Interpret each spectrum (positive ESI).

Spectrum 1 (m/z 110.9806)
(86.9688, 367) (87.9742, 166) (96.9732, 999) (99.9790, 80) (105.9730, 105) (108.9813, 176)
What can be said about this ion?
Reads as inorganic or metal-containing ion. Retention 341 s.

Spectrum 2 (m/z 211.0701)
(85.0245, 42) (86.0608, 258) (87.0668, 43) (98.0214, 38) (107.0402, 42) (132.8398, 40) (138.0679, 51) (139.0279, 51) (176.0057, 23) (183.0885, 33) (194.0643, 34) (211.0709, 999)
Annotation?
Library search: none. Tentative formulas, best first: C9H11N2O4+ (47% of fragment height). Small ions: 86.0608 C4H8NO+. Retention 309 s.

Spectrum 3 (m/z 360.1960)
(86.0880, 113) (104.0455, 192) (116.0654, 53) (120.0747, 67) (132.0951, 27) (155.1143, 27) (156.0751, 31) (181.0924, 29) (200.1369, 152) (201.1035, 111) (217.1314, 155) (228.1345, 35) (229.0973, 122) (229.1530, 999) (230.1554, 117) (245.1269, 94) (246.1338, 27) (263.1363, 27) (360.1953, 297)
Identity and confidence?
C16H30N3O4S+; most likely C16H29N3O4S as [M+H]+. No structure assigned. Retention 145 s.
Peaks: 360.1953 precursor | 245.1269 C14H17N2O2+ | 229.1530 C11H21N2O3+ | 217.1314 C13H17N2O+ | 201.1035 C9H17N2OS+
Chance of each structure for C16H29N3O4S [M+H]+: 0.26 Met-Pro-Ile, CCC(C)C(NC(=O)C1CCCN1C(=O)C(N)CCSC)C(=O)O | 0.21 Met-Pro-Leu, CSCCC(N)C(=O)N1CCCC1C(=O)NC(CC(C)C)C(=O)O | 0.53 not listed

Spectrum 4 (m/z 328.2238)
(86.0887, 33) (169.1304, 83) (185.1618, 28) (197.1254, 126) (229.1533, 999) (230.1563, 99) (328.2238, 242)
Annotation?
[M+H]+ of C16H29N3O4; a weak lead is Ile-Pro-Val, CCC(C)C(N)C(=O)N1CCCC1C(=O)NC(C(=O)O)C(C)C or something close to it. A better scan would help confirm this. Retention 137 s.
Peaks: 328.2238 precursor | 229.1533 C11H21N2O3+
Chance of each structure for C16H29N3O4 [M+H]+: 0.25 Ile-Pro-Val, CCC(C)C(N)C(=O)N1CCCC1C(=O)NC(C(=O)O)C(C)C | 0.11 Leu-Pro-Val, CC(C)CC(N)C(=O)N1CCCC1C(=O)NC(C(=O)O)C(C)C | 0.64 not listed

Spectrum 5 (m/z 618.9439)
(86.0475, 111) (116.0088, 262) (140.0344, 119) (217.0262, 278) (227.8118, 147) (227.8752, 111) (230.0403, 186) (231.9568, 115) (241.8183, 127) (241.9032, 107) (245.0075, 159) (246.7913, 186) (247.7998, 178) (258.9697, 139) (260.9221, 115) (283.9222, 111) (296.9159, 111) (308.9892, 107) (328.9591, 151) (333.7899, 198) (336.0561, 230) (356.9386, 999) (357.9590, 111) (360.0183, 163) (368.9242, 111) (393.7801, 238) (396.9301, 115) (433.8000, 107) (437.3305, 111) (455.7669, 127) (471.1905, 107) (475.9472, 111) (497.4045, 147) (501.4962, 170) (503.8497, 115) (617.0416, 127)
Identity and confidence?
Reads as inorganic or metal-containing ion. A better scan would help confirm this. Retention 177 s.

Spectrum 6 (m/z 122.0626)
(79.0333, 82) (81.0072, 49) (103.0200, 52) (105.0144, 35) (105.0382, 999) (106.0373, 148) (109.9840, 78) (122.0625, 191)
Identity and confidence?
Best ion formula, uncertain: C4H12NOS+. A better scan would help confirm this. Retention 396 s.

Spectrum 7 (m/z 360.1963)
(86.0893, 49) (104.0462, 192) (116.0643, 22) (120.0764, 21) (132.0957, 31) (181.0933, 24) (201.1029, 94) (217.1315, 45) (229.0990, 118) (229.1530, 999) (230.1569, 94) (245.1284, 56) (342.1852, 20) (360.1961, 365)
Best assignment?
C16H30N3O4S+; most likely C16H29N3O4S as [M+H]+. No structure assigned. Retention 145 s.
Peaks: 360.1961 precursor | 245.1284 C14H17N2O2+ | 229.1530 C11H21N2O3+ | 229.0990 C10H17N2O2S+ | 217.1315 C13H17N2O+
Chance of each structure for C16H29N3O4S [M+H]+: 0.26 Met-Pro-Ile, CCC(C)C(NC(=O)C1CCCN1C(=O)C(N)CCSC)C(=O)O | 0.21 Met-Pro-Leu, CSCCC(N)C(=O)N1CCCC1C(=O)NC(CC(C)C)C(=O)O | 0.53 not listed

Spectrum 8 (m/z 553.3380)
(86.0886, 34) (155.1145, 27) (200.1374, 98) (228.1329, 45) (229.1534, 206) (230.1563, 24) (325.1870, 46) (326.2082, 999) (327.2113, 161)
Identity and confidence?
[M+H]+ of C26H44N6O7; a weak lead is CCC(C)C(NC(=O)C(N)CC(N)=O)C(=O)N1CCCC1C(=O)N1CCCC1C(=O)NC(CC(C)C)C(=O)O or something close to it. Likely class: Polypeptides. Retention 154 s.
Peaks: 325.1870 C15H25N4O4+ | 229.1534 C11H21N2O3+ | 228.1329 C10H18N3O3+
Chance of each structure for C26H44N6O7 [M+H]+: 0.30 CCC(C)C(NC(=O)C(N)CC(N)=O)C(=O)N1CCCC1C(=O)N1CCCC1C(=O)NC(CC(C)C)C(=O)O | 0.10 CCC(C)C(NC(=O)C1CCCN1C(=O)C1CCCN1C(=O)C(NC(=O)C(N)CC(N)=O)C(C)CC)C(=O)O (in silico) | 0.60 not listed

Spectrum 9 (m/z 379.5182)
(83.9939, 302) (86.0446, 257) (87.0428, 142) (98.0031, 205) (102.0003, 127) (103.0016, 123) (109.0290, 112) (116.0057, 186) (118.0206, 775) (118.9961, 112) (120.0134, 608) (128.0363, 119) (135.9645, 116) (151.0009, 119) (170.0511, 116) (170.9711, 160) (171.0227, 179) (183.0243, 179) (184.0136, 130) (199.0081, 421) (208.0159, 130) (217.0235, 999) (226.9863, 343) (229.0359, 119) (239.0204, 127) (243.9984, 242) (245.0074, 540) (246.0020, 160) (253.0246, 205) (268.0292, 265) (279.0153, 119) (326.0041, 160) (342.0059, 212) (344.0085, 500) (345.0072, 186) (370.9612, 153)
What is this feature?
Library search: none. Formula: undetermined. Small ions: 109.0290 C6H5O2+, 103.0016 C3H3O4+, 87.0428 C4H7O2+. Retention 162 s.

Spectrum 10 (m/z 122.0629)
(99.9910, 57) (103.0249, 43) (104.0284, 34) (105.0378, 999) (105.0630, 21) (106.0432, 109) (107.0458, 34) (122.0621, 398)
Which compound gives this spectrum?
Best ion formula, uncertain: C4H12NOS+. A better scan would help confirm this. Retention 397 s.
Peaks: 122.0621 precursor | 105.0378 C4H9OS+

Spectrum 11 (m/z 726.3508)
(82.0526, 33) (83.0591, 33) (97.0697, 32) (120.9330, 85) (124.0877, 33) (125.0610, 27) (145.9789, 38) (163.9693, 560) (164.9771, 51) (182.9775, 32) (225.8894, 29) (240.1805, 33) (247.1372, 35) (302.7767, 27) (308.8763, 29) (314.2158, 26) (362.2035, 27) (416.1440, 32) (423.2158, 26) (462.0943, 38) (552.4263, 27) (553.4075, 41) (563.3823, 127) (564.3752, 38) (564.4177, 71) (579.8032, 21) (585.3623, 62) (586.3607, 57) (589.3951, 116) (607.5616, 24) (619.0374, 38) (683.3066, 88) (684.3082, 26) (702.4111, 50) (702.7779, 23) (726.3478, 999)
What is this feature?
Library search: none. Formula: undetermined. Retention 407 s.

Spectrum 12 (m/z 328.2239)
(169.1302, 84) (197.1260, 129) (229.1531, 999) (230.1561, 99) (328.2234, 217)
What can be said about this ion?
[M+H]+ of C16H29N3O4; a weak lead is Ile-Pro-Val, CCC(C)C(N)C(=O)N1CCCC1C(=O)NC(C(=O)O)C(C)C or something close to it. A better scan would help confirm this. Retention 138 s.
Peaks: 328.2234 precursor | 229.1531 C11H21N2O3+
Chance of each structure for C16H29N3O4 [M+H]+: 0.25 Ile-Pro-Val, CCC(C)C(N)C(=O)N1CCCC1C(=O)NC(C(=O)O)C(C)C | 0.11 Leu-Pro-Val, CC(C)CC(N)C(=O)N1CCCC1C(=O)NC(C(=O)O)C(C)C | 0.64 not listed

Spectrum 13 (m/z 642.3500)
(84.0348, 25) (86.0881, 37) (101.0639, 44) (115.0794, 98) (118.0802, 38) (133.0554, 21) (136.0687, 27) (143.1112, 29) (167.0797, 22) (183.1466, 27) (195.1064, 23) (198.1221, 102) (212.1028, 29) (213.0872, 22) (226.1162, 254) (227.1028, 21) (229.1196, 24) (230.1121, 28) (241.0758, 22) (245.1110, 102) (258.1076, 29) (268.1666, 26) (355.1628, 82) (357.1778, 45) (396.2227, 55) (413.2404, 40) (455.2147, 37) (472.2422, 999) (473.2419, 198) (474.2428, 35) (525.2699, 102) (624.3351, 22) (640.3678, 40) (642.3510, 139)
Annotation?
C28H48N7O10+; most likely C28H47N7O10 as [M+H]+. No structure assigned. A better scan would help confirm this. Retention 147 s.
Peaks: 642.3510 precursor | 355.1628 C15H23N4O6+ | 198.1221 C9H16N3O2+

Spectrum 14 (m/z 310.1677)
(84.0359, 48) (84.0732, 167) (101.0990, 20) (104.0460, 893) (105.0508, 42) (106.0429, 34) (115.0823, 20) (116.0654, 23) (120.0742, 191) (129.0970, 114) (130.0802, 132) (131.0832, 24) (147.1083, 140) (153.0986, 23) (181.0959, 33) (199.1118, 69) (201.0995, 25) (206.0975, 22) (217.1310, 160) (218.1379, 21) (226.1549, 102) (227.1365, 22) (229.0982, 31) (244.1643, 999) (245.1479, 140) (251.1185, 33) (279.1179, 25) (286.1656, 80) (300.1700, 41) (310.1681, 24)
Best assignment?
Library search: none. Tentative formulas, best first: C13H28NO5S+ (51% of fragment height). Retention 144 s.

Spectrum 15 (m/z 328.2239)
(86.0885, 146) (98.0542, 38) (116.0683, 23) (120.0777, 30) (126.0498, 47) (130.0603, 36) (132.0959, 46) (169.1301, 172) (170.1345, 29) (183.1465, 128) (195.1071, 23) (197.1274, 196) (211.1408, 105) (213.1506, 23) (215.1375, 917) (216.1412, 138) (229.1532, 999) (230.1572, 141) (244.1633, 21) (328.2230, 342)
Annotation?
C16H30N3O4+; most likely C16H29N3O4 as [M+H]+. No structure assigned. Retention 140 s.
Peaks: 328.2230 precursor | 229.1532 C11H21N2O3+ | 215.1375 C10H19N2O3+ | 197.1274 C10H17N2O2+
Chance of each structure for C16H29N3O4 [M+H]+: 0.09 Diprotin B, CC(C)CC(NC(=O)C1CCCN1C(=O)C(N)C(C)C)C(=O)O | 0.04 CCC(C)C(NC(=O)C1CCCN1C(=O)C(N)C(C)C)C(=O)O | 0.87 not listed

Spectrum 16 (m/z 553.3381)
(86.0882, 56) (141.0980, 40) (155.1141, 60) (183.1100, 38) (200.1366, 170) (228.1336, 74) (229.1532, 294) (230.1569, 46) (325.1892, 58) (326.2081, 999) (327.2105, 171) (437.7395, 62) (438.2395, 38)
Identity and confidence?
[M+H]+ of C26H44N6O7; a weak lead is CCC(C)C(NC(=O)C(N)CC(N)=O)C(=O)N1CCCC1C(=O)N1CCCC1C(=O)NC(CC(C)C)C(=O)O or something close to it. A better scan would help confirm this. Retention 156 s.
Peaks: 229.1532 C11H21N2O3+ | 228.1336 C10H18N3O3+
Chance of each structure for C26H44N6O7 [M+H]+: 0.28 CCC(C)C(NC(=O)C(N)CC(N)=O)C(=O)N1CCCC1C(=O)N1CCCC1C(=O)NC(CC(C)C)C(=O)O | 0.08 CCC(C)C(NC(=O)C1CCCN1C(=O)C1CCCN1C(=O)C(NC(=O)C(N)CC(N)=O)C(C)CC)C(=O)O (in silico) | 0.64 not listed

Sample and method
Species named by the depositors: Homo sapiens
Acquired on: maXis
Study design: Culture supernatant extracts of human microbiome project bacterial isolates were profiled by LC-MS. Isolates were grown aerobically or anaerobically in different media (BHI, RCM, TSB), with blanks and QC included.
Sample: setting: aerobic; strain: Citrobacter sp. 30 2; medium: tryptic soy broth; extract: SPE, 100% methanol elution; method: C18 reverse phase, positive ESI, maXis Impact HD; material: culture supernatant
Data set: HMP cultures full set
